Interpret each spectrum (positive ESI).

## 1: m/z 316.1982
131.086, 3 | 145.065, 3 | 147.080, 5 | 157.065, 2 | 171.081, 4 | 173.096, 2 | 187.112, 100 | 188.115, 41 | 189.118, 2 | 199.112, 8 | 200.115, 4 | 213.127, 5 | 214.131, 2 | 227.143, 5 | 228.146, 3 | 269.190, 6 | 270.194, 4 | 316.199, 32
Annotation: [M+H]+ of C20H26O3; a weak lead is CC(C)c1ccc2c(c1)C(=O)CC1C(C)(C(=O)O)CCCC21C or something close to it. What was isolated is the M+1 isotope of that ion. Estimated probability 0.66. Retention time: 6.1 min.

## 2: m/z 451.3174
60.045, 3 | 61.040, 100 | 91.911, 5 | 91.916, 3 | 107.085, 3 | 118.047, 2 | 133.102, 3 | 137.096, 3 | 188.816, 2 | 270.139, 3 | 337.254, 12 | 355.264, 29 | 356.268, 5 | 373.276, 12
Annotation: C25H43N2O5+; most likely C25H42N2O5 as [M+H]+. No structure assigned. This scan alone may not settle the call. Estimated probability 0.73. Retention time: 5.8 min.
Fragment ions: m/z 355.264 C24H35O2+ (CH8N2O3 lost); m/z 337.254 C24H33O+
Chance of each structure for C25H42N2O5 [M+H]+: CC(CCC(=O)O)C1CCC2C3C(O)CC4CC(NC(N)=O)CCC4(C)C3CC(O)C12C (in silico) 0.12; not listed 0.88

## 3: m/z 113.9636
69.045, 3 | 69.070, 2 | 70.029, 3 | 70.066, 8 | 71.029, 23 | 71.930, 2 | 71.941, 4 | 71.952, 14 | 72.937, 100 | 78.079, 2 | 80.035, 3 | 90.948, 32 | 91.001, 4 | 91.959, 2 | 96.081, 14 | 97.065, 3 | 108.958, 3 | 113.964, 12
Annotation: Likely iron adduct ion: FeC2H4NO+. Estimated probability 0.97. Retention time: 6.0 min.

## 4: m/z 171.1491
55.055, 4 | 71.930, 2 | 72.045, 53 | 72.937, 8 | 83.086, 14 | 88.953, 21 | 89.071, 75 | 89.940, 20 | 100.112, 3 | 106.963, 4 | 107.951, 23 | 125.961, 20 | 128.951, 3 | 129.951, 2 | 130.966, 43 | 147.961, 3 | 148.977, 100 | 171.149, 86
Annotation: Ion formula probably C9H19N2O+. Retention time: 5.8 min.

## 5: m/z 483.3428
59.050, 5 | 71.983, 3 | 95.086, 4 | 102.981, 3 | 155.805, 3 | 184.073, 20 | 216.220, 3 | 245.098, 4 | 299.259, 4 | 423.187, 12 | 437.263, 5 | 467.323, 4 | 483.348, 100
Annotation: Fragments with one fitting formula: 95.086 C7H11+, 59.050 C3H7O+. Retention time: 5.8 min.

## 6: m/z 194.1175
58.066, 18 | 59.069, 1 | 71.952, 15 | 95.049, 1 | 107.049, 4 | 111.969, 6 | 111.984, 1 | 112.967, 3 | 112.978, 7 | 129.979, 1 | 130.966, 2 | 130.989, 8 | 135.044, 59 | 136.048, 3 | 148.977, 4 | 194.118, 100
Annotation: C11H16NO2+; most likely C11H16NO2 as [M]+. No structure assigned. Estimated probability 0.81. Retention time: 5.7 min.
Fragment ions: m/z 194.118 C11H16NO2+ precursor; m/z 135.044 C8H7O2+ (C3H9N lost); m/z 107.049 C7H7O+ (C4H9NO lost); m/z 58.066 C3H8N+
Chance of each structure for C11H16NO2 [M]+: (4-carboxyphenyl)methyl-trimethylazanium, C[N+](C)(C)Cc1ccc(C(=O)O)cc1 0.48; (3-carboxyphenyl)methyl-trimethylazanium, C[N+](C)(C)Cc1cccc(C(=O)O)c1 0.03; not listed 0.49

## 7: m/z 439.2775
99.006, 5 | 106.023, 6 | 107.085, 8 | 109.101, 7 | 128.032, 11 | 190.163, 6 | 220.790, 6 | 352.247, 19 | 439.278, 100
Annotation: Ion formula probably C21H40N2NaO6+. Estimated probability 0.65. Retention time: 6.0 min.
Fragment ions: m/z 439.278 C21H40N2NaO6+ precursor; m/z 128.032 C3H7NNaO3+; m/z 109.101 C8H13+; m/z 107.085 C8H11+; m/z 99.006 C2H4NaO3+

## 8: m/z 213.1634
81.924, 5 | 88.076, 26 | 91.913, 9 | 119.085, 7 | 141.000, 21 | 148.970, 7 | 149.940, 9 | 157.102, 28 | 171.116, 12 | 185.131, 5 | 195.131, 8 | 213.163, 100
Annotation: Composition C16H21+; not identified further. This scan alone may not settle the call. Retention time: 5.8 min.

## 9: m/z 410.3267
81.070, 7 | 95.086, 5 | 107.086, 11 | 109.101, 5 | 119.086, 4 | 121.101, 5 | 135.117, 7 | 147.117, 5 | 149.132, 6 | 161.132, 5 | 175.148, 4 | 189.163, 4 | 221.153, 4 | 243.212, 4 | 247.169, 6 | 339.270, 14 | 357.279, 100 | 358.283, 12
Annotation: Likely ChenoDeoxyCholic acid, CC(CCC(=O)O)C1CCC2C3C(O)CC4CC(O)CCC4(C)C3CCC12C or a close isomer (C24H40O4, [M+NH4]+). Likely class: Steroids and steroid derivatives. Estimated probability 0.83. Retention time: 5.7 min.
Fragment ions: m/z 357.279 C24H37O2+ (2 H2O + NH3 lost); m/z 339.270 C24H35O+ (H9NO3 lost); m/z 221.153 C14H21O2+; m/z 175.148 C13H19+; m/z 161.132 C12H17+; m/z 149.132 C11H17+; m/z 147.117 C11H15+; m/z 135.117 C10H15+; m/z 121.101 C9H13+; m/z 109.101 C8H13+; m/z 107.086 C8H11+; m/z 95.086 C7H11+; m/z 81.070 C6H9+
Chance of each structure for C24H40O4 [M+NH4]+: Deoxycholic acid, CC(CCC(=O)O)C1CCC2C3CCC4CC(O)CCC4(C)C3CC(O)C12C 0.20; Hyodeoxycholic acid, CC(CCC(=O)O)C1CCC2C3CC(O)C4CC(O)CCC4(C)C3CCC12C 0.15; ChenoDeoxyCholic acid, CC(CCC(=O)O)C1CCC2C3C(O)CC4CC(O)CCC4(C)C3CCC12C 0.11; CC(CCC(=O)O)C1CCC2C3CCC4CC(O)CCC4(C)C3C(O)CC12C 0.07; 1beta,3alpha-Dihydroxy-5beta-cholan-24-oic Acid, CC(CCC(=O)O)C1CCC2C3CCC4CC(O)CC(O)C4(C)C3CCC12C 0.04; not listed 0.43

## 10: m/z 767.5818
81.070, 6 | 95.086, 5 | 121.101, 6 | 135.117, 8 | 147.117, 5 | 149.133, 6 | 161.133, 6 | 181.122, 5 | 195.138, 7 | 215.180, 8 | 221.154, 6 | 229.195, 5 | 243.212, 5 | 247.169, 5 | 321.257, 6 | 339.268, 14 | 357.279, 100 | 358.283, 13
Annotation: [M+H]+ of C48H78O7; a weak lead is CC(CCC(=O)OC1CCC2(C)C(CCC3C2CC(O)C2(C)C(C(C)CCC(=O)O)CCC32)C1)C1CCC2C3CCC4CC(O)CCC4(C)C3CC(O)C12C or something close to it. Likely class: Steroids and steroid derivatives. Estimated probability 0.51. Retention time: 5.8 min.
Fragment ions: m/z 357.279 C24H37O2+; m/z 339.268 C24H35O+; m/z 321.257 C24H33+; m/z 247.169 C16H23O2+; m/z 243.212 C18H27+; m/z 229.195 C17H25+; m/z 221.154 C14H21O2+; m/z 215.180 C16H23+; m/z 195.138 C12H19O2+; m/z 181.122 C11H17O2+; m/z 161.133 C12H17+; m/z 149.133 C11H17+; m/z 147.117 C11H15+; m/z 135.117 C10H15+; m/z 121.101 C9H13+; m/z 95.086 C7H11+; m/z 81.070 C6H9+

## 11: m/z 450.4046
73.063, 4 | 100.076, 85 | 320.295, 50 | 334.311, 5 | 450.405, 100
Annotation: C27H52N3O2+; most likely C27H51N3O2 as [M+H]+. No structure assigned. This scan alone may not settle the call. Estimated probability 0.85. Retention time: 5.9 min.
Fragment ions: m/z 450.405 C27H52N3O2+ precursor; m/z 334.311 C22H40NO+; m/z 320.295 C21H38NO+; m/z 100.076 C5H10NO+

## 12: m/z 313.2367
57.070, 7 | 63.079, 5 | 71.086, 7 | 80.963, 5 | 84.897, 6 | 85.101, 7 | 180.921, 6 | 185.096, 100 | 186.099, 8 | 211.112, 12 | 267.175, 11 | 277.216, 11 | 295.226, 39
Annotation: Ion formula probably C18H33O4+. Much of the strong signal is not assigned to this ion. Retention time: 6.0 min.

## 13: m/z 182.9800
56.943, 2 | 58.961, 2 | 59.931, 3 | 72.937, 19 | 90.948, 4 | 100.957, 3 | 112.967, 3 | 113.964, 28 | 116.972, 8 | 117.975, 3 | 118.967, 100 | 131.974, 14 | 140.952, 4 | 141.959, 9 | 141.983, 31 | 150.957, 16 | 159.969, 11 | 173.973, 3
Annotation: Likely inorganic or metal-containing ion. Estimated probability 0.80. Retention time: 6.0 min.

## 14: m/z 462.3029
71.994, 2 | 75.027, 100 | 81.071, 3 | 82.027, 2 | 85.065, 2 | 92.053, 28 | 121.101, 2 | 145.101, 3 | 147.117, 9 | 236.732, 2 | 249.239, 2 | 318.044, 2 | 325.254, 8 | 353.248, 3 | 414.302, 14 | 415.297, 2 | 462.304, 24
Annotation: Ion formula probably C27H44NO3S+. Estimated probability 0.65. Retention time: 5.7 min.
Fragment ions: m/z 462.304 C27H44NO3S+ precursor; m/z 414.302 C26H40NO3+ (CH4S lost); m/z 325.254 C23H33O+; m/z 147.117 C11H15+; m/z 92.053 C3H10NS+; m/z 75.027 C3H7S+
Chance of each structure for C27H43NO3S [M+H]+: CSCCNC(=O)CCC(C)C1CCC2C3C(=O)CC4CC(=O)CCC4(C)C3CCC12C (in silico) 0.22; not listed 0.78

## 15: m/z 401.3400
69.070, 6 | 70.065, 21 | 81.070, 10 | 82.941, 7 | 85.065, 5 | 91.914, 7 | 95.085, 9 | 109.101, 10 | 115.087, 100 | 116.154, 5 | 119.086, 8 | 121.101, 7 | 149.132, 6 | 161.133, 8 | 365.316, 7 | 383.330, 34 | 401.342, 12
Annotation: Precursor loses H2O to 383.330. Fragments with one fitting formula: 161.133 C12H17+, 149.132 C11H17+, 121.101 C9H13+, 119.086 C9H11+, 115.087 C5H11N2O+, 109.101 C8H13+, 95.085 C7H11+, 85.065 C5H9O+, 81.070 C6H9+, 70.065 C4H8N+, 69.070 C5H9+. Often a marker: 70.065 (proline immonium); isomers are possible. Retention time: 5.6 min.

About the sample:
Organism or sample type: Rattus norvegicus
Instrument: Q Exactive
Preparation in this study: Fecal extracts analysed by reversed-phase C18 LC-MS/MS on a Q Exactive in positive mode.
Treatment: control diet
Material: feces
Data set: ONR Primary - Rat - fecal
